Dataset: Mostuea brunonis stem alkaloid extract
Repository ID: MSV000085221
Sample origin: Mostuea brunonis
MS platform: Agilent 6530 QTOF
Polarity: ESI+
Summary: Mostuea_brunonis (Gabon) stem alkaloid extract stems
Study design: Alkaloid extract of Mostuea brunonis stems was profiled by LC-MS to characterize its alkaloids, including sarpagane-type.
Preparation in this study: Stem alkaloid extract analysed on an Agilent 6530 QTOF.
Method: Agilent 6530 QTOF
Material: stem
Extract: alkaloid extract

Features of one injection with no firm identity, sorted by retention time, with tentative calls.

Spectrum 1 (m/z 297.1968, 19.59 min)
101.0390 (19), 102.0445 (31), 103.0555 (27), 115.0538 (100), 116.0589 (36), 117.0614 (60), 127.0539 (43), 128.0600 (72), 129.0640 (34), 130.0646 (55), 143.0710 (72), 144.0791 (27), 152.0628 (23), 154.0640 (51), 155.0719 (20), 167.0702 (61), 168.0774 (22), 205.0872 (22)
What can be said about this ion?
Ion formula probably C19H25N2O+. A better scan would help confirm this. Some main peaks are unassigned, so the spectrum may be mixed.

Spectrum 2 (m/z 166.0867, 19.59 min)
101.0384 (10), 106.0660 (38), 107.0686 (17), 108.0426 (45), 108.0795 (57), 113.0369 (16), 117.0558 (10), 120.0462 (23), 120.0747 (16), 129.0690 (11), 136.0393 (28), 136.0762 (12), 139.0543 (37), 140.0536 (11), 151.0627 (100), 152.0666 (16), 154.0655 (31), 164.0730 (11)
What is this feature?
Mass differences fit CH2O to 136.0762, C2H4O2 to 106.0660. No formula scored well. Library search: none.

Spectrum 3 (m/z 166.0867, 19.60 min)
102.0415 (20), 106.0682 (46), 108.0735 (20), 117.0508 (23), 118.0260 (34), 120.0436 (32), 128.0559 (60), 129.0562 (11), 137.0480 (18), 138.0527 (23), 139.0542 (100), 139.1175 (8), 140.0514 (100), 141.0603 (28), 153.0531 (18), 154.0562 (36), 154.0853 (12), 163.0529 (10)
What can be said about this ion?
Mass differences fit C2H6O to 120.0436. No formula scored well. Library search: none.

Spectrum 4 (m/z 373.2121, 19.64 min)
108.0827 (6), 109.1012 (13, C8H13+), 110.0992 (12), 111.0815 (8), 122.0972 (9), 124.1115 (10, C8H14N+), 125.0993 (7), 138.0923 (6), 138.1257 (6), 148.0746 (9, C9H10NO+), 158.0609 (11), 162.0553 (17, C9H8NO2+), 166.1227 (100, C10H16NO+), 167.1268 (17), 175.0631 (6), 176.0717 (52), 177.0741 (14), 180.1382 (16, C11H18NO+)
Identity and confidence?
C21H29N2O4+; most likely C21H28N2O4 as [M+H]+. No structure assigned. A better scan would help confirm this.

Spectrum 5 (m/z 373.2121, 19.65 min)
103.0546 (43, C8H7+), 104.0496 (49, C7H6N+), 105.0593 (40), 106.0646 (38, C7H8N+), 107.0729 (27, C7H9N+•), 108.0804 (46, C7H10N+), 110.0964 (30, C7H12N+), 115.0438 (48), 116.0473 (28), 117.0569 (60, C8H7N+•), 119.0369 (38, C7H5NO+•), 130.0639 (25, C9H8N+), 132.0455 (27), 133.0554 (61), 143.0362 (27, C9H5NO+•), 148.0739 (25), 158.0602 (100, C10H8NO+), 162.0546 (81, C9H8NO2+)
What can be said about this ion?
C21H29N2O4+; most likely C21H28N2O4 as [M+H]+. No structure assigned.

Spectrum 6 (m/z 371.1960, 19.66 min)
108.0809 (15, C7H10N+), 109.1001 (18, C8H13+), 110.0968 (22, C7H12N+), 111.0818 (10), 122.0977 (13), 124.1115 (13, C8H14N+), 136.1119 (7, C9H14N+), 138.1253 (7), 148.0749 (9, C9H10NO+), 158.0596 (18, C10H8NO+), 160.0748 (6, C10H10NO+), 162.0547 (26, C9H8NO2+), 166.1225 (100, C10H16NO+), 167.1270 (15), 175.0638 (6), 176.0710 (67, C10H10NO2+), 177.0753 (15), 180.1386 (16, C11H18NO+)
What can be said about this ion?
Ion formula probably C21H27N2O4+.

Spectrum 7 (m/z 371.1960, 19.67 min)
103.0541 (36, C8H7+), 104.0510 (38), 105.0590 (31), 106.0657 (43, C7H8N+), 107.0752 (22), 108.0806 (69, C7H10N+), 115.0466 (45), 116.0500 (24, C8H6N+), 117.0580 (68), 118.0634 (22), 119.0362 (34, C7H5NO+•), 122.0962 (25, C8H12N+), 132.0466 (20), 133.0526 (77, C8H7NO+•), 158.0601 (100, C10H8NO+), 159.0654 (29), 160.0719 (21), 162.0547 (78, C9H8NO2+)
What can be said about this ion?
C21H27N2O4+; most likely C21H26N2O4 as [M+H]+. No structure assigned. A better scan would help confirm this.

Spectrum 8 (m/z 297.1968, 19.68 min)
107.0863 (5), 116.0582 (4), 117.0655 (9), 122.0946 (9), 127.0528 (4), 130.0655 (14, C9H8N+), 132.0833 (5), 136.1097 (15), 144.0796 (100, C10H10N+), 145.0806 (10), 156.0798 (7, C11H10N+), 158.0952 (8, C11H12N+), 159.0963 (6), 167.0713 (8), 168.0798 (5, C12H10N+), 170.0965 (6, C12H12N+), 180.0798 (9, C13H10N+), 224.1443 (4)
What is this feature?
C19H25N2O+; most likely C19H24N2O as [M+H]+. No structure assigned. A better scan would help confirm this.

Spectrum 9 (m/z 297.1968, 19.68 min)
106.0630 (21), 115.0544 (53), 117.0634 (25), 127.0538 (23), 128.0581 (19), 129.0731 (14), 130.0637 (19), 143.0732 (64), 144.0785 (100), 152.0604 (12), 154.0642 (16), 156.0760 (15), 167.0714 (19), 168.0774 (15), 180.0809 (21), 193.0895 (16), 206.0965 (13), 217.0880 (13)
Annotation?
Ion formula probably C19H25N2O+. A better scan would help confirm this. Some main peaks are unassigned, so the spectrum may be mixed.

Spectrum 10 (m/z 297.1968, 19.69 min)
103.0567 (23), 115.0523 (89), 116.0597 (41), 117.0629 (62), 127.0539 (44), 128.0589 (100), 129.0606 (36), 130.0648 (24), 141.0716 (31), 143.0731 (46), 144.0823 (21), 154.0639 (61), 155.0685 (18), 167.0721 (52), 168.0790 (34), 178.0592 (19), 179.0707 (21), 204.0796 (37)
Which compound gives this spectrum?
C19H25N2O+; most likely C19H24N2O as [M+H]+. No structure assigned. Some main peaks are unassigned, so the spectrum may be mixed.

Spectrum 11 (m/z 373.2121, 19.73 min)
106.0649 (12, C7H8N+), 108.0803 (52, C7H10N+), 109.0988 (23), 110.0965 (36, C7H12N+), 111.0878 (19), 122.0955 (23, C8H12N+), 124.1117 (17, C8H14N+), 133.0514 (40, C8H7NO+•), 148.0750 (31, C9H10NO+), 158.0604 (100, C10H8NO+), 159.0654 (20), 160.0741 (20), 161.0479 (20), 162.0548 (96, C9H8NO2+), 163.0593 (15), 166.1214 (45, C10H16NO+), 176.0702 (79, C10H10NO2+), 177.0755 (19)
Which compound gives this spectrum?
C21H29N2O4+; most likely C21H28N2O4 as [M+H]+. No structure assigned.

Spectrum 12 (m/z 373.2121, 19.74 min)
103.0536 (32, C8H7+), 104.0497 (32, C7H6N+), 105.0597 (36), 106.0647 (34, C7H8N+), 107.0729 (21, C7H9N+•), 108.0806 (53, C7H10N+), 115.0479 (32), 116.0484 (33, C8H6N+), 117.0579 (55), 119.0362 (26, C7H5NO+•), 128.0549 (20), 130.0636 (26), 132.0462 (22), 133.0515 (77, C8H7NO+•), 148.0416 (21), 158.0599 (100, C10H8NO+), 159.0613 (22), 162.0547 (70, C9H8NO2+)
Annotation?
C21H29N2O4+; most likely C21H28N2O4 as [M+H]+. No structure assigned.

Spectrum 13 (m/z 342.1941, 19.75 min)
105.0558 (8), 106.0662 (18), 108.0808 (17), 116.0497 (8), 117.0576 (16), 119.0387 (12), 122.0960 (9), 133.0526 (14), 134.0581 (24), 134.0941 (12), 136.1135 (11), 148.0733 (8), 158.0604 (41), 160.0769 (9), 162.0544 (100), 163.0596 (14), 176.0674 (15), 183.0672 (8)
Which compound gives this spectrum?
By mass alone: 122.0960 C8H12N+, 108.0808 C7H10N+. No formula scored well. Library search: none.

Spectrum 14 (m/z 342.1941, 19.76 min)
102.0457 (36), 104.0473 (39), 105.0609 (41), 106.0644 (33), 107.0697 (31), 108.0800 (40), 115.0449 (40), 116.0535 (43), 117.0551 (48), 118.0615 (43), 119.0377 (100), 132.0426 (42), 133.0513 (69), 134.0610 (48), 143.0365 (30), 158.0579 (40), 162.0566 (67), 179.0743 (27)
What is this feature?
By mass alone: 108.0800 C7H10N+, 107.0697 C4H11O3+, 106.0644 C7H8N+. No formula scored well. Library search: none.

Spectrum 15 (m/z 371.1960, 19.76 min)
108.0810 (12, C7H10N+), 109.1003 (14, C8H13+), 110.0972 (16), 111.0817 (11), 122.0960 (9, C8H12N+), 124.1120 (13, C8H14N+), 136.1114 (7, C9H14N+), 138.1256 (6), 148.0743 (9, C9H10NO+), 152.1073 (6, C9H14NO+), 158.0601 (18, C10H8NO+), 162.0553 (25, C9H8NO2+), 166.1227 (100, C10H16NO+), 167.1262 (12), 176.0708 (60, C10H10NO2+), 177.0753 (12), 180.1375 (10, C11H18NO+), 313.1545 (10, C18H21N2O3+ (loss of C3H6O))
Identity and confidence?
Ion formula probably C21H27N2O4+.

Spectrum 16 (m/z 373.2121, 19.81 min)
108.0788 (8), 109.1003 (11, C8H13+), 110.0969 (15, C7H12N+), 111.0812 (7), 122.0972 (8), 124.1126 (9, C8H14N+), 136.1124 (13, C9H14N+), 148.0768 (7), 158.0600 (9, C10H8NO+), 162.0546 (16, C9H8NO2+), 163.0582 (6), 166.1225 (100, C10H16NO+), 167.1263 (19), 175.0641 (6), 176.0701 (52, C10H10NO2+), 177.0753 (12), 180.1385 (8, C11H18NO+), 313.1558 (10)
Annotation?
C21H29N2O4+; most likely C21H28N2O4 as [M+H]+. No structure assigned. A better scan would help confirm this.

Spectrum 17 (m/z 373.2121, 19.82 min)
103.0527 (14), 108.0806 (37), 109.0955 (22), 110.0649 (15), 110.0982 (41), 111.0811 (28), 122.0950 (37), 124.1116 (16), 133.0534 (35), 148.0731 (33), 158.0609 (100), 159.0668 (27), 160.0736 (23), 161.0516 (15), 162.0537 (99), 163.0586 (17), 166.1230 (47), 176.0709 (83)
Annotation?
C21H29N2O4+; most likely C21H28N2O4 as [M+H]+. No structure assigned.

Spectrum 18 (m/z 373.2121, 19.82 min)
103.0519 (32), 104.0499 (39, C7H6N+), 105.0578 (44, C7H7N+•), 106.0654 (28, C7H8N+), 108.0798 (66, C7H10N+), 110.0951 (40, C7H12N+), 115.0454 (37), 116.0497 (45, C8H6N+), 117.0569 (54, C8H7N+•), 118.0609 (38), 128.0486 (27, C9H6N+), 132.0453 (37), 133.0538 (66), 134.0594 (24), 158.0588 (96, C10H8NO+), 159.0654 (22, C7H11O4+), 160.0713 (24), 162.0555 (100)
Annotation?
C21H29N2O4+; most likely C21H28N2O4 as [M+H]+. No structure assigned. A better scan would help confirm this.
Ranked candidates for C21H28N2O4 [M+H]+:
  CCC1CNC2CC3(C(=O)N(OC)c4cc(OC)ccc43)C3CC1C2CO3 (in silico), p=0.10
  none of these, p=0.90

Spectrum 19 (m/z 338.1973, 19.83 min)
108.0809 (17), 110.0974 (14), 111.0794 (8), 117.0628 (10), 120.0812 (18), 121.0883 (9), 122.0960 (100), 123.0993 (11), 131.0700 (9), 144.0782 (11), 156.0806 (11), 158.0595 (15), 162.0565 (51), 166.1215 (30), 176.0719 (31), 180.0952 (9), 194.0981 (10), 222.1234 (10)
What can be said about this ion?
By mass alone: 131.0700 C6H11O3+, 122.0960 C8H12N+, 108.0809 C7H10N+. No formula scored well. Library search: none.

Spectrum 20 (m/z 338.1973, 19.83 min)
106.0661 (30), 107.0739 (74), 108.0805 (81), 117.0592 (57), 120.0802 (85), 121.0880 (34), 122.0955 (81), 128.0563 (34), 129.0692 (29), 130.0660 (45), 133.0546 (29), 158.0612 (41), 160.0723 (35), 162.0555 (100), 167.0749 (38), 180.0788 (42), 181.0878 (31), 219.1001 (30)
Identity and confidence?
By mass alone: 129.0692 C10H9+, 122.0955 C8H12N+, 120.0802 C8H10N+, 108.0805 C7H10N+. Commonly read as 120.0802 (phenylalanine immonium), though other structures fit. No formula scored well. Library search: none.

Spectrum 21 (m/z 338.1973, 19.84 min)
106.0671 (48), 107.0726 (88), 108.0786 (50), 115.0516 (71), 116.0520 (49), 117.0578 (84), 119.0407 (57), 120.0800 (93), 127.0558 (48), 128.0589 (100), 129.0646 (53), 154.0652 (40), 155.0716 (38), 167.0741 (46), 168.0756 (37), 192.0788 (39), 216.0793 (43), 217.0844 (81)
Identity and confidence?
By mass alone: 120.0800 C8H10N+. Commonly read as 120.0800 (phenylalanine immonium), though other structures fit. No formula scored well. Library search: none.

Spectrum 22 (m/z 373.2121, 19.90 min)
107.0846 (8, C8H11+), 109.0996 (17), 110.0950 (15, C7H12N+), 111.0850 (8), 122.0961 (9, C8H12N+), 124.1123 (10, C8H14N+), 136.1113 (9, C9H14N+), 138.1261 (9), 158.0590 (22, C10H8NO+), 162.0560 (14), 163.0654 (8), 166.1224 (100, C10H16NO+), 167.1272 (18), 176.0710 (54, C10H10NO2+), 177.0766 (18), 180.1386 (12, C11H18NO+), 192.0640 (7, C10H10NO3+), 313.1580 (16)
What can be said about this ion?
C21H29N2O4+; most likely C21H28N2O4 as [M+H]+. No structure assigned. A better scan would help confirm this.

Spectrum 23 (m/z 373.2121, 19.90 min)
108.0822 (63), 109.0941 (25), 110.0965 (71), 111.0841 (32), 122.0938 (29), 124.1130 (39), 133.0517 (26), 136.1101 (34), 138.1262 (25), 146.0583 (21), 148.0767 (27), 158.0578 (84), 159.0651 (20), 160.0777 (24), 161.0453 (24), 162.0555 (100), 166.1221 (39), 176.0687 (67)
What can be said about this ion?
Composition C21H29N2O4+; not identified further. A better scan would help confirm this.

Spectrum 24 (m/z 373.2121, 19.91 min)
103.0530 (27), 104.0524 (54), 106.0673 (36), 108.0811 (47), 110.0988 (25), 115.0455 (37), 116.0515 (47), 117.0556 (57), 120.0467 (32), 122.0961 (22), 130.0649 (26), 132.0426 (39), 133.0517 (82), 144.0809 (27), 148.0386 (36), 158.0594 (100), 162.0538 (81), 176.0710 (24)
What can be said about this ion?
Composition C21H29N2O4+; not identified further. A better scan would help confirm this.

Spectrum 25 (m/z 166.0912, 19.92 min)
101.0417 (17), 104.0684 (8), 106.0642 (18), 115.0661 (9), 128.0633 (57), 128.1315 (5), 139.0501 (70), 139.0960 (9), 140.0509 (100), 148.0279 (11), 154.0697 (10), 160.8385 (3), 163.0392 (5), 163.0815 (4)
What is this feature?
No formula scored well. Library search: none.
